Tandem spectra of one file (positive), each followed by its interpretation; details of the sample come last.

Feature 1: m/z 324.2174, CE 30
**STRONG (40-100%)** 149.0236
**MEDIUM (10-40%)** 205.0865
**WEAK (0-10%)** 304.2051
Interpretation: C18H30NO4+; most likely C18H26O4 as [M+NH4]+. No structure assigned. (p = 0.83). It comes off at 6.1 min.
Peak formulas, by exact mass: 149.0236: C8H5O3+
Candidates for C18H26O4 [M+NH4]+, with the chance of each: 1-O-butyl 2-O-hexyl benzene-1,2-dicarboxylate, CCCCCCOC(=O)c1ccccc1C(=O)OCCCC: 0.12; not listed: 0.88

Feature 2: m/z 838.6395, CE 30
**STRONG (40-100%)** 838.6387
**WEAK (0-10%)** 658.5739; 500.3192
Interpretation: Tentatively the lipid HexCer 40:1;O4 (C46H89NO10, [M+Na]+). (p = 0.87). It comes off at 6.1 min.
Peak formulas, by exact mass: 500.3192: C24H47NNaO8+; 658.5739: C40H77NNaO4+; 838.6387: C46H89NNaO10+ (precursor)

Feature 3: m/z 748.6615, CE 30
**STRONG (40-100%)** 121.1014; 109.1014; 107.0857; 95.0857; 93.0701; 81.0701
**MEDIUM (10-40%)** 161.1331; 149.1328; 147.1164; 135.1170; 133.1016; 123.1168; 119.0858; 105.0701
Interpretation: Ion formula probably C50H86NO3+. (p = 0.58). It comes off at 6.1 min.
Peak formulas, by exact mass: 81.0701: C6H9+; 93.0701: C7H9+; 95.0857: C7H11+; 105.0701: C8H9+; 107.0857: C8H11+; 109.1014: C8H13+; 119.0858: C9H11+; 123.1168: C9H15+; 133.1016: C10H13+; 135.1170: C10H15+; 147.1164: C11H15+; 149.1328: C11H17+; 161.1331: C12H17+

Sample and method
Organism or sample type: Arabidopsis thaliana
Instrument: Thermo Q Exactive HF hybrid Orbitrap
Method: lipidomics, CSH C18, positive mode
Material: plant tissue
Data set: Arabidopsis Nit1 knockout metabolomics
